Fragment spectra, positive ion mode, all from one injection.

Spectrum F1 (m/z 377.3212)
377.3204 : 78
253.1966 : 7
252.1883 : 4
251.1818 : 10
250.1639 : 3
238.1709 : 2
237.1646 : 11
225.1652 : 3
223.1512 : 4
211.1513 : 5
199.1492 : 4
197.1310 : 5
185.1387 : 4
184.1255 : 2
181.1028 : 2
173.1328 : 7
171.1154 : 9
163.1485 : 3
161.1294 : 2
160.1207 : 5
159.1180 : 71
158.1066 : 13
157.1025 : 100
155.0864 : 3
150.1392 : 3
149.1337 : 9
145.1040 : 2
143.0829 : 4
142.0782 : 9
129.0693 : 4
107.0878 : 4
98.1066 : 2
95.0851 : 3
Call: Tentative composition C28H41+. (p = 0.75). Observed at 8.2 min.
Peaks: 129.0693 C10H9+; 149.1337 C11H17+; 157.1025 C12H13+; 159.1180 C12H15+; 173.1328 C13H17+; 237.1646 C18H21+; 253.1966 C19H25+; 377.3204 C28H41+ (precursor)

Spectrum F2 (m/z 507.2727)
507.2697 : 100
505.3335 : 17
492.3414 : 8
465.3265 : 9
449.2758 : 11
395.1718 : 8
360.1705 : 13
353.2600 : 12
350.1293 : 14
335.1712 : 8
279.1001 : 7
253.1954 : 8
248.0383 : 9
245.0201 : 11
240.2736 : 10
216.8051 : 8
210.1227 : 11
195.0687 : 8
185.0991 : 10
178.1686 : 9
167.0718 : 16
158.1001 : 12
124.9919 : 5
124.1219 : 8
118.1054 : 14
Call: Tentative composition C29H40NaO6+. This ion alone may not settle the call. Observed at 7.1 min.

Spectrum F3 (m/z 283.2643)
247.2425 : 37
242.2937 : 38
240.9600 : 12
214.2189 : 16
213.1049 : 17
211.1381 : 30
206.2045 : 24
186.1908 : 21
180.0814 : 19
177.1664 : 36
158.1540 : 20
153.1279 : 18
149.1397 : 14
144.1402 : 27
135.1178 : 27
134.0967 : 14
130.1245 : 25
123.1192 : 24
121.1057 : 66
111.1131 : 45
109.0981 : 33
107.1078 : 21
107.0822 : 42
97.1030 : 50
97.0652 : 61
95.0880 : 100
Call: Tentative composition C18H35O2+. Some main peaks are unassigned, so the spectrum may be mixed. Observed at 7.8 min.

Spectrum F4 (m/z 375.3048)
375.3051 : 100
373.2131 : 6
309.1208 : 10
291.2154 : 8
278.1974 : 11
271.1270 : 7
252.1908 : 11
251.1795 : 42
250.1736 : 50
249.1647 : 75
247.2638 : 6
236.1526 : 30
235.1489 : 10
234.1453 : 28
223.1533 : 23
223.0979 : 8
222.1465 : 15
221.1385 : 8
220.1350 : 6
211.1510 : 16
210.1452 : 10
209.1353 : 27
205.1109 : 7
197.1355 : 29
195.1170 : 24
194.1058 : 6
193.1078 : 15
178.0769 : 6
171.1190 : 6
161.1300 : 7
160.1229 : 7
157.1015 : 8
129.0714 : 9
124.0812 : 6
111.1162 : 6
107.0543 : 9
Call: Tentative composition C28H39+. Observed at 8.0 min.

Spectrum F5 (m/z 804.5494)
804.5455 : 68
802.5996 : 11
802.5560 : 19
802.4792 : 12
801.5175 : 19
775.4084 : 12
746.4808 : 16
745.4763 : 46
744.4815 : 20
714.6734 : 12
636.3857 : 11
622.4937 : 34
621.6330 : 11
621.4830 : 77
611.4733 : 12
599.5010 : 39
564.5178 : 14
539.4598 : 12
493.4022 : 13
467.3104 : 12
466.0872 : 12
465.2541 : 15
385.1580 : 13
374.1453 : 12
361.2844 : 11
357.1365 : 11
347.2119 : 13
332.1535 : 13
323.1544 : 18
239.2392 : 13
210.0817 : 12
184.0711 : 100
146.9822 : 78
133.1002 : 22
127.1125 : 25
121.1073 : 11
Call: Neutral losses: C3H9N to 745.4763. Small ions: 127.1125 C8H15O+. Formula: undetermined. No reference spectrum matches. Observed at 8.1 min.

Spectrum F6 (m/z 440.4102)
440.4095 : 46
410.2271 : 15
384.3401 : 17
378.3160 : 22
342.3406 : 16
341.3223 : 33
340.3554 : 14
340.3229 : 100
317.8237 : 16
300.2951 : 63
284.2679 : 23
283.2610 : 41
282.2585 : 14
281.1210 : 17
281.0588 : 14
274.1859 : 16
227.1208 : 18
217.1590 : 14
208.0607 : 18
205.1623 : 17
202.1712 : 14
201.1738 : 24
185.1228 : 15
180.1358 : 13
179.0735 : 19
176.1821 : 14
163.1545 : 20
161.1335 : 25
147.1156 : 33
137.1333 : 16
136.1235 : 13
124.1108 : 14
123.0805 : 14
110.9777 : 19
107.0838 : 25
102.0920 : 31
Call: Tentative composition C27H54NO3+. Some main peaks are unassigned, so the spectrum may be mixed. Observed at 6.7 min.

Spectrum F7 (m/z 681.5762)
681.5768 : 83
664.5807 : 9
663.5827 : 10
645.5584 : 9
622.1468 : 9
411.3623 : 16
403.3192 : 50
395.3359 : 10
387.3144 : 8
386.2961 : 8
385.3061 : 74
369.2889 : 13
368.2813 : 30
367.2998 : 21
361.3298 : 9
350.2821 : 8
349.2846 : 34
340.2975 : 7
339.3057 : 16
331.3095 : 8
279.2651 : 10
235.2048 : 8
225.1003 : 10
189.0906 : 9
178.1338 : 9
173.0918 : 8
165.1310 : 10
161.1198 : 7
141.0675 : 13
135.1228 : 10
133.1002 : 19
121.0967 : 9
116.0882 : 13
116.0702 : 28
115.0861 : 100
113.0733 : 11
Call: Tentative composition C40H77N2O6+. (p = 0.58). Observed at 6.8 min.
Peaks: 115.0861 C5H11N2O+; 116.0702 C5H10NO2+; 121.0967 C4H13N2O2+; 133.1002 C10H13+; 173.0918 C7H13N2O3+; 189.0906 C12H13O2+; 235.2048 C16H27O+; 331.3095 C22H39N2+; 339.3057 C25H39+; 349.2846 C21H37N2O2+; 361.3298 C21H45O4+; 367.2998 C26H39O+; 368.2813 C21H38NO4+; 369.2889 C24H37N2O+; 385.3061 C21H41N2O4+; 403.3192 C21H43N2O5+; 645.5584 C40H73N2O4+ loss of 2 H2O; 681.5768 C40H77N2O6+ (precursor)
Candidates for C40H76N2O6 [M+H]+, with the chance of each: CCCCCCCCCCCCCC(CC(=O)NC(CCCN)C(=O)O)OC(=O)C(O)CCCCCCCCC1CC1CCCCCC, p=0.37; CCCCCCCCCCCCCC(CC(=O)NC(CCCN)C(=O)O)OC(=O)CC(O)CCCCCCCC1CC1CCCCCC, p=0.06; not listed, p=0.57

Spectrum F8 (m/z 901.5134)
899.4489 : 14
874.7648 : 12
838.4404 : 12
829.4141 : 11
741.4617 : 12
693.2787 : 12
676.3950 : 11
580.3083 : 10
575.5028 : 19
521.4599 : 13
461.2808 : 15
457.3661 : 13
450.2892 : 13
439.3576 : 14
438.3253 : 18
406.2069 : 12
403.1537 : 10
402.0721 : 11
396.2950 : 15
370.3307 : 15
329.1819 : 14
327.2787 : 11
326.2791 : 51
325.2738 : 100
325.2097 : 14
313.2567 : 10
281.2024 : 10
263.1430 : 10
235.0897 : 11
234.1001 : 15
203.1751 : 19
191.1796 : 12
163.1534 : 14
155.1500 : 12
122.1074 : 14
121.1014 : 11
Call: Tentative composition C46H77O17+. (p = 0.58). Observed at 7.2 min.
Peaks: 121.1014 C9H13+; 191.1796 C14H23+; 263.1430 C19H19O+; 325.2738 C20H37O3+; 329.1819 C13H29O9+; 402.0721 C23H14O7+•; 403.1537 C25H23O5+; 438.3253 C33H42+•; 439.3576 C30H47O2+; 450.2892 C33H38O+•; 457.3661 C30H49O3+; 461.2808 C34H37O+; 521.4599 C33H61O4+; 575.5028 C37H67O4+; 580.3083 C27H48O13+•
Candidates for C46H76O17 [M+H]+, with the chance of each: CC1(C)CCC2(CO)C(O)CC3(C)C(=CCC4C5(C)CCC(OC6OCC(O)C(O)C6OC6OC(CO)C(O)C(O)C6OC6OCC(O)C(O)C6O)C(C)(CO)C5CCC43C)C2C1, p=0.15; CC1(C)CC(O)C23COC4(CCC5C6(C)CCC(OC7OCC(OC8OC(CO)C(O)C(O)C8OC8OCC(O)C(O)C8O)C(O)C7O)C(C)(C)C6CCC5(C)C4(C)CC2O)C3C1, p=0.05; not listed, p=0.80

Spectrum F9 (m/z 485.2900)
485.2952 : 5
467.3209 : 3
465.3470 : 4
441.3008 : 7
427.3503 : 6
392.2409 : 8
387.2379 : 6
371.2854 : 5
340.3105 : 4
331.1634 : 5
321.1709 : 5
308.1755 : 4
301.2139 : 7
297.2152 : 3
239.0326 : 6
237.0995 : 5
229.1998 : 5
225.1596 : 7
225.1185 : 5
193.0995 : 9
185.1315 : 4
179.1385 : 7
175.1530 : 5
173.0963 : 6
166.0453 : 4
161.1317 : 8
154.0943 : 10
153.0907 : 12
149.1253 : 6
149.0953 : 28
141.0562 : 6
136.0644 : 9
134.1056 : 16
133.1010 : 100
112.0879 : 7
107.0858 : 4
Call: [M+H]+ of C29H40O6, probably CCCc1ccc(C2OC(C(O)CO)C3OC(c4ccc(CCC)cc4)OC(CCC)C3O2)cc1. (p = 0.83). Observed at 7.1 min.
Peaks: 133.1010 C10H13+; 149.0953 C10H13O+; 153.0907 C9H13O2+; 161.1317 C12H17+; 173.0963 C12H13O+; 185.1315 C14H17+; 321.1709 C18H25O5+; 441.3008 C28H41O4+ loss of CO2; 485.2952 C29H41O6+ (precursor)
Candidates for C29H40O6 [M+H]+, with the chance of each: CCCc1ccc(C2OC(C(O)CO)C3OC(c4ccc(CCC)cc4)OC(CCC)C3O2)cc1, p=0.83; not listed, p=0.17

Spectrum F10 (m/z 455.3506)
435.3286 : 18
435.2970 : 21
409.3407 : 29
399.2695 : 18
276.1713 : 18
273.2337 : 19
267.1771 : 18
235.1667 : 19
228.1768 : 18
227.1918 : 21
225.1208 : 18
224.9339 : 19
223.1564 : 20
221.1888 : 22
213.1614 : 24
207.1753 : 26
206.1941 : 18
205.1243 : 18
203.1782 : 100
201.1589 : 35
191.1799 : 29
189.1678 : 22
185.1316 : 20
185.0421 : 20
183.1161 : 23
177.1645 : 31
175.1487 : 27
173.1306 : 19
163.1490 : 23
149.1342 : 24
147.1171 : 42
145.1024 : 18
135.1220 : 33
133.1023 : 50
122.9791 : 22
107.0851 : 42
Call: Ion formula C30H47O3+; adduct and structure open. Observed at 6.7 min.

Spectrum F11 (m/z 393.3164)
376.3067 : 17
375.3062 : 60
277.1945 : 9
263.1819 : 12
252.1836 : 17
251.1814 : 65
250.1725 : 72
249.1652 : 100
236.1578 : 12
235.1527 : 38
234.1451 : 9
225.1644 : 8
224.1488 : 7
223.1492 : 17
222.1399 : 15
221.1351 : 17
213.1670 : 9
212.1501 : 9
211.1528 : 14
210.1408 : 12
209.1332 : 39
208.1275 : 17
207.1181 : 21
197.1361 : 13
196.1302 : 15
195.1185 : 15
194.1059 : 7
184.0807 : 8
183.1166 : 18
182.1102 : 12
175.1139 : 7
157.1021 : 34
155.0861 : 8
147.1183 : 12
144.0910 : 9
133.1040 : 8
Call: Tentative composition C28H41O+. (p = 0.86). Observed at 8.0 min.
Peaks: 155.0861 C12H11+; 157.1021 C12H13+; 182.1102 C14H14+•; 183.1166 C14H15+; 195.1185 C15H15+; 207.1181 C16H15+; 209.1332 C16H17+; 210.1408 C16H18+•; 222.1399 C17H18+•; 223.1492 C17H19+; 225.1644 C17H21+; 249.1652 C19H21+; 250.1725 C19H22+•; 251.1814 C19H23+; 277.1945 C21H25+; 375.3062 C28H39+ loss of H2O

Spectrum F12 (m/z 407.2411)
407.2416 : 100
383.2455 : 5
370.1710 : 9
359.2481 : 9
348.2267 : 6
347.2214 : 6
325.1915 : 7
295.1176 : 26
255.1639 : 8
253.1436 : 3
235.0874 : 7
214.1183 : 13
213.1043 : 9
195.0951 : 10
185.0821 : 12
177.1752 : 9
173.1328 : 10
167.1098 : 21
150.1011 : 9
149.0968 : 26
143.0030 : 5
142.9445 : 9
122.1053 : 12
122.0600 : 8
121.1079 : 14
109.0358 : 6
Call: Tentative composition C21H36NaO6+. This scan alone may not settle the call. Observed at 6.6 min.

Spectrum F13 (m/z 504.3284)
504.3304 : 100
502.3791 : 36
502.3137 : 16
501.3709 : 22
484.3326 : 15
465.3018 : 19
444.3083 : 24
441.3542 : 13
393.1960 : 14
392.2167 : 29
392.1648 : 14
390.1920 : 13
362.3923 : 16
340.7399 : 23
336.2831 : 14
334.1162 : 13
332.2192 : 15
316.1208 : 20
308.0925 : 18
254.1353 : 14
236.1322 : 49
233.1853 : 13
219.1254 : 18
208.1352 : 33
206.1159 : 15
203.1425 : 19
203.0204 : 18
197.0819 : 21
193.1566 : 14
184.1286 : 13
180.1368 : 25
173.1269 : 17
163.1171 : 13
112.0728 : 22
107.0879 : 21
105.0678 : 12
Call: Ion formula C27H47NNaO6+; adduct and structure open. This scan alone may not settle the call. Observed at 7.6 min.

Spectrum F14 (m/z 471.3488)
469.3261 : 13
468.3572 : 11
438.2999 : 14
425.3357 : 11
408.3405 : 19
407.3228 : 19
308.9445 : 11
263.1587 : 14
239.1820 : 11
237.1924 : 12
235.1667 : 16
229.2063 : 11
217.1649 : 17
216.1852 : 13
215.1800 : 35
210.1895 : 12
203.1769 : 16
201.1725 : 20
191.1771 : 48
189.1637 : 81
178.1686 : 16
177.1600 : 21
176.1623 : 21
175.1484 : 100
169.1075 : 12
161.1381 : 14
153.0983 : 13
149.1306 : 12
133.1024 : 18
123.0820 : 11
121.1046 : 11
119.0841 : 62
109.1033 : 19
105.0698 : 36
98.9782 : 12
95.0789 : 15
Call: Tentative composition C30H47O4+. Some main peaks are unassigned, so the spectrum may be mixed. Observed at 6.7 min.

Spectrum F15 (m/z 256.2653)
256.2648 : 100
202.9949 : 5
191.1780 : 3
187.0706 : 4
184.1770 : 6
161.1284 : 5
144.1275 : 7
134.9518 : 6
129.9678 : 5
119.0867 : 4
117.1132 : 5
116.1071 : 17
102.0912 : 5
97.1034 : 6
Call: Tentative composition C16H34NO+. This scan alone may not settle the call. Observed at 7.2 min.

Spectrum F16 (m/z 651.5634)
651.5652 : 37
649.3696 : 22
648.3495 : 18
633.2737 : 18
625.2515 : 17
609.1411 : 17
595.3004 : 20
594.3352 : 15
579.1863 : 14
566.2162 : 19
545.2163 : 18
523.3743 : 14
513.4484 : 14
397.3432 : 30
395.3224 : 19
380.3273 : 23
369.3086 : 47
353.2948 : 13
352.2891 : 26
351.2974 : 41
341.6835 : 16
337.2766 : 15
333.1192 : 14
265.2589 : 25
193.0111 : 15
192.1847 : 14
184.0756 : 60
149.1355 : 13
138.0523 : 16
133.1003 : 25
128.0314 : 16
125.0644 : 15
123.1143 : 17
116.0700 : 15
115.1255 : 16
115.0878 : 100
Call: Small ions: 116.0700 C5H10NO2+, 115.0878 C5H11N2O+. Formula: undetermined. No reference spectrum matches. Observed at 7.0 min.

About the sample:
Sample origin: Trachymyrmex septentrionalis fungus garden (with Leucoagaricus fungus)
Instrument: maXis
Study design: Fungus gardens of the ant Trachymyrmex septentrionalis were collected from colonies at several sites and extracted with dichloromethane-methanol. The study is a survey of fungus garden chemistry by LC-MS/MS, with solvent blanks and standard mixes as controls.
Method: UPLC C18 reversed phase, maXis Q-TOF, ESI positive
Setting: North Carolina (colony collection site)
Latitude and longitude as deposited: 35.86 N, 78.76 W
Material: fungus garden
Extract: dichloromethane-methanol 2:1
Health: healthy
Study: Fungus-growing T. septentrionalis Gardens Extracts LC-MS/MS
